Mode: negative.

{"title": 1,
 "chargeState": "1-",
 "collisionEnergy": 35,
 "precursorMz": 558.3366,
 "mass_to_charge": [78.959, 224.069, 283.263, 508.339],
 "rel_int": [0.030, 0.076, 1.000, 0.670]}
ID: Likely the lipid LPC 18:0 (C26H54NO7P, [M+Cl]-). RT 9.7 min.
Peak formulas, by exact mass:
  283.263: C18H35O2-

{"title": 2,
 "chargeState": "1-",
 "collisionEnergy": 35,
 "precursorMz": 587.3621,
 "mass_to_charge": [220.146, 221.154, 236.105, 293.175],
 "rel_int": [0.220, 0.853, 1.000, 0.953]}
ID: Best ion formula, uncertain: C34H51O8-. RT 9.6 min.
Peak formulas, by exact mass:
  293.175: C17H25O4-
  236.105: C13H16O4-•
  221.154: C14H21O2-
  220.146: C14H20O2-•

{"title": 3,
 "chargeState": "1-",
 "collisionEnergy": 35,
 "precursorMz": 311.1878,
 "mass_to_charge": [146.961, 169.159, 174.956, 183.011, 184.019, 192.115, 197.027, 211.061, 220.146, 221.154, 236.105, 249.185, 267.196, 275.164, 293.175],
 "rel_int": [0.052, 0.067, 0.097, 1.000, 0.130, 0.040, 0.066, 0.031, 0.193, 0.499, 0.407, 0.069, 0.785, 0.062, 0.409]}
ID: Composition C17H27O5-; not identified further. This ion alone may not settle the call. RT 9.6 min.
Peak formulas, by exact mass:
  293.175: C17H25O4- (H2O lost)
  275.164: C17H23O3- (2 H2O lost)
  267.196: C16H27O3- (CO2 lost)
  249.185: C16H25O2- (CH2O3 lost)
  236.105: C13H16O4-•
  221.154: C14H21O2- (C3H6O3 lost)
  220.146: C14H20O2-•
  169.159: C11H21O- (C6H6O4 lost)

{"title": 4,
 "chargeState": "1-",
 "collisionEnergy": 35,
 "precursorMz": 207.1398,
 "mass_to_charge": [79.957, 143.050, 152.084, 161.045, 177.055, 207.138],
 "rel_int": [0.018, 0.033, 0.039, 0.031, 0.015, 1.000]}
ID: Best ion formula, uncertain: C13H19O2-. A better scan would help confirm this. RT 9.6 min.

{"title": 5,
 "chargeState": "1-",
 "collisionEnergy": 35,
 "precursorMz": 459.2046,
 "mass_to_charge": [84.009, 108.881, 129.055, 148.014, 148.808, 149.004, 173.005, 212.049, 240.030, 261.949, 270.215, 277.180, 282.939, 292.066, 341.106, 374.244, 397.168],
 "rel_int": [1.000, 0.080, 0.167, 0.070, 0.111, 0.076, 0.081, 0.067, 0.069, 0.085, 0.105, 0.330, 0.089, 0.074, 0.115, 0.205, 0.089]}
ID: Best ion formula, uncertain: C25H31O8-. A better scan would help confirm this. Much of the strong signal is not assigned to this ion. RT 9.6 min.

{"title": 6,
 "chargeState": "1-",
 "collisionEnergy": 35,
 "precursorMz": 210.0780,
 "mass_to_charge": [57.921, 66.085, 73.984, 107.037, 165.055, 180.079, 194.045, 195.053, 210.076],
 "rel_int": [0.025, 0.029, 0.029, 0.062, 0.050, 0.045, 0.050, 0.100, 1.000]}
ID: Best ion formula, uncertain: C10H12NO4-. RT 9.7 min.
Peak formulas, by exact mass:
  210.076: C10H12NO4- precursor
  195.053: C9H9NO4-•
  194.045: C9H8NO4- (CH4 lost)
  165.055: C9H9O3- (CH3NO lost)
  107.037: C6H5NO-•

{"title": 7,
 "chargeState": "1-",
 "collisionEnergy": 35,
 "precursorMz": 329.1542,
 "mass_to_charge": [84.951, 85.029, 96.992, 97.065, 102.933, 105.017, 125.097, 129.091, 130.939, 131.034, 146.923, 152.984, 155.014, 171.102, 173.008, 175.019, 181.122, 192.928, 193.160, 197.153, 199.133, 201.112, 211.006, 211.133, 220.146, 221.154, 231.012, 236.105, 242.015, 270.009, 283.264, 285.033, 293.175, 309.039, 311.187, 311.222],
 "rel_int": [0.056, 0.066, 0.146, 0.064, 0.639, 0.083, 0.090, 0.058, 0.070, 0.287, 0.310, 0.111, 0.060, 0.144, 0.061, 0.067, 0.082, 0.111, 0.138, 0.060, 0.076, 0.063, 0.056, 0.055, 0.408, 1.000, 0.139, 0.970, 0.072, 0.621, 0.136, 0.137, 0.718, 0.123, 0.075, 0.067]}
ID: Best ion formula, uncertain: C17H26ClO4-. The spectrum may be mixed. RT 9.7 min.

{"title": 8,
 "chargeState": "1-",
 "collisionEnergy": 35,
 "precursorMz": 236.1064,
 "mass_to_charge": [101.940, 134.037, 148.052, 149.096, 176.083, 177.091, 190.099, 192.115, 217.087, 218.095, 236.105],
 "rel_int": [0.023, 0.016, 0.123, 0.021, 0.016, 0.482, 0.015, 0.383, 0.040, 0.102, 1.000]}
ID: Candidate ion formulas, none certain: C9H19NO4P- (score 0.17, explains 74%). Precursor loses H2O to 218.095, CO2 to 192.115. RT 9.6 min.

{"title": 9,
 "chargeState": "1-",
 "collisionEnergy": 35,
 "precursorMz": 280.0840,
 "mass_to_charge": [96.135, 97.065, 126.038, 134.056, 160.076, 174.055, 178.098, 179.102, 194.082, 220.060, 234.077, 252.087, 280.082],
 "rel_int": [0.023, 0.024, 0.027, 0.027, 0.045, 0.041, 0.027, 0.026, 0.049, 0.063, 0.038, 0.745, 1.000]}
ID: Best ion formula, uncertain: C13H14NO6-. RT 9.7 min.
Peak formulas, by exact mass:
  280.082: C13H14NO6- precursor
  252.087: C12H14NO5- (CO lost)
  234.077: C12H12NO4- (CH2O2 lost)
  220.060: C11H10NO4- (C2H4O2 lost)
  194.082: C10H12NO3- (C3H2O3 lost)
  174.055: C10H8NO2- (C3H6O4 lost)
  160.076: C10H10NO- (C3H4O5 lost)

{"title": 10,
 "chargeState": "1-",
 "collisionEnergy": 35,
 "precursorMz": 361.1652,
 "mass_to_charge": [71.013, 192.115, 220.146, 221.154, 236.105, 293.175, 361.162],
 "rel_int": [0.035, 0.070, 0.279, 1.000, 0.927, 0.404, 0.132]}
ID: [M-H+HCOONa]- of C17H26O4; best candidate, uncertain: CC(C)(C)C1=CC(O)(CCC(=O)O)C=C(C(C)(C)C)C1=O. This ion alone may not settle the call. RT 9.6 min.
Peak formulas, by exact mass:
  361.162: C18H26NaO6- precursor
  293.175: C17H25O4- (CHNaO2 lost)
  236.105: C13H16O4-•
  221.154: C14H21O2- (C4H5NaO4 lost)
  220.146: C14H20O2-•

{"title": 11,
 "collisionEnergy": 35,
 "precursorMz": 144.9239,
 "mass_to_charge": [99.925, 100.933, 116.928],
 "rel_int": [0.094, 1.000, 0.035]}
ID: Likely inorganic or metal-containing ion. RT 9.6 min.

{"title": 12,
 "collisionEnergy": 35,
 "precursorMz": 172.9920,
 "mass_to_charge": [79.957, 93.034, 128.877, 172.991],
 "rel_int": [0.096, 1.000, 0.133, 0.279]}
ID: [M-H]- of C6H6O4S; probably Phenylsulfate, O=S(=O)(O)Oc1ccccc1 or a near isomer. Likely class: Organic sulfuric acids and derivatives. RT 9.6 min.
Peak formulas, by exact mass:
  172.991: C6H5O4S- precursor
  93.034: C6H5O- (SO3 lost)
Candidates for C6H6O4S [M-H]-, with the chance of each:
  Phenylsulfate, O=S(=O)(O)Oc1ccccc1, p=44%
  O-phenolsulfonic acid, O=S(=O)(O)c1ccccc1O, p=3%
  something else, p=53%

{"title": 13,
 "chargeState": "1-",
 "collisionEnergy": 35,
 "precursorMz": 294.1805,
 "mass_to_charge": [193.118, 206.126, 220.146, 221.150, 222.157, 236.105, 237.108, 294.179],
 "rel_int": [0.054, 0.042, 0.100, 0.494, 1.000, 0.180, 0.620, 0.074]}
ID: Composition C17H25O4-; not identified further. The selected precursor is its M+1 isotope peak. RT 9.6 min.

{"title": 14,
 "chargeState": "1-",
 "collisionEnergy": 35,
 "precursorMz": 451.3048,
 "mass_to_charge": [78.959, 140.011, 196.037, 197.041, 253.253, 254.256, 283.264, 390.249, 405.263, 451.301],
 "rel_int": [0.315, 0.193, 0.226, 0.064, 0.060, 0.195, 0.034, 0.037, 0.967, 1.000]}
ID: Best ion formula, uncertain: C22H45NO6P-. The selected precursor is its M+1 isotope peak. RT 9.7 min.

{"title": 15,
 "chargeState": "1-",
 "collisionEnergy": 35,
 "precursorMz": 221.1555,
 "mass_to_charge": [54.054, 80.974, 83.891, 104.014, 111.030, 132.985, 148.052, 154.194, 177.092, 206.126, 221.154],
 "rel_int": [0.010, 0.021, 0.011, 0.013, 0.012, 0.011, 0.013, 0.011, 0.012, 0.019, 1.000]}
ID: Best ion formula, uncertain: C14H21O2-. May be an in-source fragment. RT 9.6 min.

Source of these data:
Source: Homo sapiens
Mass spectrometer: Thermo Fusion Tribrid Orbitrap
Preparation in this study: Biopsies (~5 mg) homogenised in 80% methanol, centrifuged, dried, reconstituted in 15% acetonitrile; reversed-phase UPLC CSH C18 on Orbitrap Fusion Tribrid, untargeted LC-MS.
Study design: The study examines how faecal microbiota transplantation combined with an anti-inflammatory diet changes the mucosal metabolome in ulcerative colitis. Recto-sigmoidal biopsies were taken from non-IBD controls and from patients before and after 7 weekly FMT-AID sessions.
Clinical group: non-IBD control
Material: colon biopsy
Treatment: none (non-IBD control)
Sample metadata: sample source: Biopsy
Project: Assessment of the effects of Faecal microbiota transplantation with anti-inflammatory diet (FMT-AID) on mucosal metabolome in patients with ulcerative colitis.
